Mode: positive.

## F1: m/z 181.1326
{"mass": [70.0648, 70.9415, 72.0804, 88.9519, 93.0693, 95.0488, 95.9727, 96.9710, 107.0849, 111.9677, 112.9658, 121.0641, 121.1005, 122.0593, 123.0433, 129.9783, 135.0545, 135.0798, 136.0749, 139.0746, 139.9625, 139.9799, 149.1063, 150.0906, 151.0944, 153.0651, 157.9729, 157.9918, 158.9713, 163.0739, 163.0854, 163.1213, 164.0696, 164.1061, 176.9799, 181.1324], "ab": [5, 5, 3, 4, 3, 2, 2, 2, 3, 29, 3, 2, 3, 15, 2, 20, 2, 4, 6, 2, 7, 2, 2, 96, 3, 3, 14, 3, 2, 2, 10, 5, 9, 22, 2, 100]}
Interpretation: C10H17N2O+; most likely C10H16N2O as [M+H]+. No structure assigned. Confidence 0.82. Retention time: 127 s.
Peaks:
  70.0648 C4H8N+
  122.0593 C7H8NO+ loss of C3H9N
  135.0798 C9H11O+ loss of CH6N2
  136.0749 C8H10NO+ loss of C2H7N
  150.0906 C9H12NO+ loss of CH5N
  163.1213 C10H15N2+ loss of H2O
  164.1061 C10H14NO+ loss of NH3
  181.1324 C10H17N2O+ precursor

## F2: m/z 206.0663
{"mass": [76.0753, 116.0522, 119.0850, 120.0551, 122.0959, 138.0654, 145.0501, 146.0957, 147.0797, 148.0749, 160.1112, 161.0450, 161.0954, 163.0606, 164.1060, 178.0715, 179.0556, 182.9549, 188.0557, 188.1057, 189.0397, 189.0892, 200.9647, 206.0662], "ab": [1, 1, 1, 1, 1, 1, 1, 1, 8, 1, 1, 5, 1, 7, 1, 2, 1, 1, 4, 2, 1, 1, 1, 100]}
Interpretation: Tentative composition C8H8N5O2+. Confidence 0.51. Retention time: 118 s.
Peaks:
  120.0551 C6H6N3+ loss of C2H2N2O2
  138.0654 C6H8N3O+ loss of C2N2O
  145.0501 C7H5N4+ loss of CH3NO2
  161.0450 C7H5N4O+ loss of CH3NO
  163.0606 C7H7N4O+ loss of HNCO
  178.0715 C7H8N5O+ loss of CO
  179.0556 C7H7N4O2+ loss of HCN
  188.0557 C8H6N5O+ loss of H2O
  189.0397 C8H5N4O2+ loss of NH3
  206.0662 C8H8N5O2+ precursor

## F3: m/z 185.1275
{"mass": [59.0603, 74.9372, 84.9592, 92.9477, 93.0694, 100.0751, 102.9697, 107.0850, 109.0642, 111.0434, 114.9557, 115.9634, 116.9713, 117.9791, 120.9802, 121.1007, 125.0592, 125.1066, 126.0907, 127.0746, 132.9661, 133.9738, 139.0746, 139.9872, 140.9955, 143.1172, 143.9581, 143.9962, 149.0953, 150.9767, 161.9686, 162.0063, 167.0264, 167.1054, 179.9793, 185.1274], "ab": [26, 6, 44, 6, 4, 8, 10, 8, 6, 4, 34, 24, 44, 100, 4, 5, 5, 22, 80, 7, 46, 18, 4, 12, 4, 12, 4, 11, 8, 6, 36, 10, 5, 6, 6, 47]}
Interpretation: Tentative composition C9H17N2O2+. Much of the strong signal is not assigned to this ion. Retention time: 129 s.

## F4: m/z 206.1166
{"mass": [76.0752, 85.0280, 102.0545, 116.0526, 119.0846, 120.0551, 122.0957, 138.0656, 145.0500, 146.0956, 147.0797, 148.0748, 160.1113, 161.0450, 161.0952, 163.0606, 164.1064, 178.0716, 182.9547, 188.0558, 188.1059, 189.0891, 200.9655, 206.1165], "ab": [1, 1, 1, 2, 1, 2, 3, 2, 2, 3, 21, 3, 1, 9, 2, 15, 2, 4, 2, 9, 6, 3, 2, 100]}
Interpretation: Tentative composition C12H16NO2+. Retention time: 118 s.

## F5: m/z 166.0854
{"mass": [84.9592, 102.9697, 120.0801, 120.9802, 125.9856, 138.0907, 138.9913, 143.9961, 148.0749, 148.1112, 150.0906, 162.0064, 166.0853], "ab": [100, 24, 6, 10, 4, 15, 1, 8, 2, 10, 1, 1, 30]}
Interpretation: The ion is C9H12NO2+. Much of the strong signal is not assigned to this ion. Retention time: 125 s.

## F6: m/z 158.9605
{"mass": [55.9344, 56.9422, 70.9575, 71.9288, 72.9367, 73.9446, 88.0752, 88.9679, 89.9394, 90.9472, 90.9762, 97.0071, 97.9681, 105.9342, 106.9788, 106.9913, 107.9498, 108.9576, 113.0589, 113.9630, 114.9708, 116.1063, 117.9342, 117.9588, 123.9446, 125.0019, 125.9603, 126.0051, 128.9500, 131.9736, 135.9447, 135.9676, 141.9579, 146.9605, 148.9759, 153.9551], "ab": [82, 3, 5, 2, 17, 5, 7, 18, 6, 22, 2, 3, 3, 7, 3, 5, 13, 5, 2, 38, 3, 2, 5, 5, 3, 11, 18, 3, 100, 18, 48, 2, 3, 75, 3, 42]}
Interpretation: Reads as inorganic or metal-containing ion. Confidence 0.80. Retention time: 129 s.

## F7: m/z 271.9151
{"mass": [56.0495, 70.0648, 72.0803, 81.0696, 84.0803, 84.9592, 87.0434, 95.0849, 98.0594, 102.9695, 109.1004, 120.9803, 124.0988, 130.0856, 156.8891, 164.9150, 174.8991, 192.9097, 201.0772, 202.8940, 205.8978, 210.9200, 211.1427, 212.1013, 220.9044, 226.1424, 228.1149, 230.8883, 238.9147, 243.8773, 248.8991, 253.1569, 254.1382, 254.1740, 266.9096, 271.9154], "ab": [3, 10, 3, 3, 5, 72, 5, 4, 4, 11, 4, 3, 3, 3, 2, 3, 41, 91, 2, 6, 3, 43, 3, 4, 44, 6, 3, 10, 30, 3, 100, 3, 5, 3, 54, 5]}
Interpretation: Reads as inorganic or metal-containing ion. Confidence 0.80. Retention time: 128 s.

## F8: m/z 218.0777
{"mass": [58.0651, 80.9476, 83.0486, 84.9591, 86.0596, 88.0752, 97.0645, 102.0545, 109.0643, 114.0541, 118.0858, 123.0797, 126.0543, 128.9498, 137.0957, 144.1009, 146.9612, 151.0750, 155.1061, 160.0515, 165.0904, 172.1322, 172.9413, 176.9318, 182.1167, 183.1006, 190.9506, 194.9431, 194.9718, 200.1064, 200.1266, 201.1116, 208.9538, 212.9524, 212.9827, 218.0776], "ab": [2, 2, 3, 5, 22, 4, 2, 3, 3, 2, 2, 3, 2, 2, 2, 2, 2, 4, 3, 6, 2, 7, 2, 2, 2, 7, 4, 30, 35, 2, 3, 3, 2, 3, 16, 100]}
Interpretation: The ion is C10H13NNaO3+. This ion alone may not settle the call. Retention time: 120 s.

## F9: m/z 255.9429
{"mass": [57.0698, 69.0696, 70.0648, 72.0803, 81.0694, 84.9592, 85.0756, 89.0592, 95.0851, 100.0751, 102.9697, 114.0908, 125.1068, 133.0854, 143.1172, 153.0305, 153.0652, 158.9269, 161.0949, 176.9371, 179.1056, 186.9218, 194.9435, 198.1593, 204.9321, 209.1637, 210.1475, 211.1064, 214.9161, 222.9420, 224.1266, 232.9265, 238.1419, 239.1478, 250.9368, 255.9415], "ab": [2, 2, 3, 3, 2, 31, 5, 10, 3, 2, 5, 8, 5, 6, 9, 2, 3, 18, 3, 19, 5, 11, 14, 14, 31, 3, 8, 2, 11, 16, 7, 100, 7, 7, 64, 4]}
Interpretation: Reads as inorganic or metal-containing ion. Confidence 0.80. Retention time: 120 s.

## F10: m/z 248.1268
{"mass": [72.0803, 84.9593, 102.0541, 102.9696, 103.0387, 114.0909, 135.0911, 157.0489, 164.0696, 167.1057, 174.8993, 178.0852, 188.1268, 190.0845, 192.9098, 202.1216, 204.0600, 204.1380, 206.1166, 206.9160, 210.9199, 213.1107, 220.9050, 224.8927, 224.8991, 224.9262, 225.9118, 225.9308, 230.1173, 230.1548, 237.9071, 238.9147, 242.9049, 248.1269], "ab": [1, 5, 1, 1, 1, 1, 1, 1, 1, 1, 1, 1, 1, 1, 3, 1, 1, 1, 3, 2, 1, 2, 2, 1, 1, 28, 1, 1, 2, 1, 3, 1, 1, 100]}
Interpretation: Tentative composition C14H18NO3+. A better scan would help confirm this. Retention time: 125 s.

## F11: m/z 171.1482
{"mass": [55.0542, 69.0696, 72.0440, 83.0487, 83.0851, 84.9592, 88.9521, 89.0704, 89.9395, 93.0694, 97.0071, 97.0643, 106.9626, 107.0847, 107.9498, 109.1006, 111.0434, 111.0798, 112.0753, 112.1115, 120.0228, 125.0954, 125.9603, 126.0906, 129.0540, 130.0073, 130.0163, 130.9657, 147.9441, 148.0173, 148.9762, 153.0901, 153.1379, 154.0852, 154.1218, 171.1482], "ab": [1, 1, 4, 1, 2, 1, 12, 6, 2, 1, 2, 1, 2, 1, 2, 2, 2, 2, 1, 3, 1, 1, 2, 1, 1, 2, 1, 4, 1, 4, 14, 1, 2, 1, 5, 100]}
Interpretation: Tentative composition C9H19N2O+. Retention time: 126 s.

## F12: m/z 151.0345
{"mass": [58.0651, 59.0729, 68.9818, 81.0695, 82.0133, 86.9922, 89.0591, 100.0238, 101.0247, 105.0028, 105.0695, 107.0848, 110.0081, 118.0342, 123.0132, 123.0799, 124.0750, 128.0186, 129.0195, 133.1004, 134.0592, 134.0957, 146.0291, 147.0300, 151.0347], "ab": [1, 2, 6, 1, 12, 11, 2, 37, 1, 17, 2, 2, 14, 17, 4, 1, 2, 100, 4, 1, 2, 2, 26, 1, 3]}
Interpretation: Probably not a sample metabolite as such: magnesium adduct ion, MgC5H7N2O2+. Confidence 0.79. Retention time: 118 s.

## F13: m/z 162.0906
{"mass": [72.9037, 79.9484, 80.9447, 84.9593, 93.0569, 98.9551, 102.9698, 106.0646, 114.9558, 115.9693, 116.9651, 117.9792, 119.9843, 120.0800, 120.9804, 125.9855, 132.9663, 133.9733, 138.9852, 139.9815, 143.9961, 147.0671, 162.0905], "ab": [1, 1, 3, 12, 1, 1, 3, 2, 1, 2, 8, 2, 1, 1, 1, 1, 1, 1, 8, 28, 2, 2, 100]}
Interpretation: Tentative composition C10H12NO+. Retention time: 119 s.

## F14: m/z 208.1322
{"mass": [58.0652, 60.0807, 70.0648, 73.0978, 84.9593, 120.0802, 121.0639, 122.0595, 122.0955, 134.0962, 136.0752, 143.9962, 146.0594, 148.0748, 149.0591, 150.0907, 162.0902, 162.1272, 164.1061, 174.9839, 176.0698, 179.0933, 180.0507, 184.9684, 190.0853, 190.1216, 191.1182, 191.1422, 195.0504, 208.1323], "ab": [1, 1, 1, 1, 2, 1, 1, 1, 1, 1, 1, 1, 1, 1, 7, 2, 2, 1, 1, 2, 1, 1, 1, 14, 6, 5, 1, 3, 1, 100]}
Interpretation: Tentative composition C12H18NO2+. Retention time: 125 s.

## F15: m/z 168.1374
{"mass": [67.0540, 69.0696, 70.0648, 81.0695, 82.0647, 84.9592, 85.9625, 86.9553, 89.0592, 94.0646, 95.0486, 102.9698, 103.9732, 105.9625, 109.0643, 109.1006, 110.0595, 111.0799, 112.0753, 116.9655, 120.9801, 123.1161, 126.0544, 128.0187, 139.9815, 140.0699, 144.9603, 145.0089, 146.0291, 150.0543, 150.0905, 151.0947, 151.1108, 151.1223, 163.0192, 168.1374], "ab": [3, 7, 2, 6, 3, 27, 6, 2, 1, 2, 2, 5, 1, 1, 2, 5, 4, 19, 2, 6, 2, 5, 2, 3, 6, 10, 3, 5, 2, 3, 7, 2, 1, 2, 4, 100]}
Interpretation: C10H18NO+; most likely C10H17NO as [M+H]+. No structure assigned. Retention time: 121 s.

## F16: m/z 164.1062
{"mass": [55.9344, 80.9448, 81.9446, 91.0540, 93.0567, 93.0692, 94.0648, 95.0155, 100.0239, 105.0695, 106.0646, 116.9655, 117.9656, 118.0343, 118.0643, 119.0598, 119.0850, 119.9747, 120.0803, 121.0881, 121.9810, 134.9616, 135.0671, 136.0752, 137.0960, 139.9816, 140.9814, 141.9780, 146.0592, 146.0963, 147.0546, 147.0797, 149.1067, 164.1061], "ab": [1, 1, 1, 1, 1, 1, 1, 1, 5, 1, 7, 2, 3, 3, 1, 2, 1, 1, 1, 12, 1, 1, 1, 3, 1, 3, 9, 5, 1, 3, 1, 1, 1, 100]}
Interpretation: C10H14NO+; most likely C10H13NO as [M+H]+. No structure assigned. Retention time: 122 s.

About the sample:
Listed for the study as a whole: environmental samples, Synechococcus
MS platform: Q Exactive Plus
Preparation in this study: Solid-phase extraction (PPL) of marine DOM; reversed-phase LC-MS/MS, positive mode, Q Exactive Plus.
Sample metadata: method: positive mode MS2, Q Exactive Plus; material: algal extract
Data set: DOM Inter-Laboratory-LCMS-2021-Lab030
Keywords: DOM, Interlab study
MassIVE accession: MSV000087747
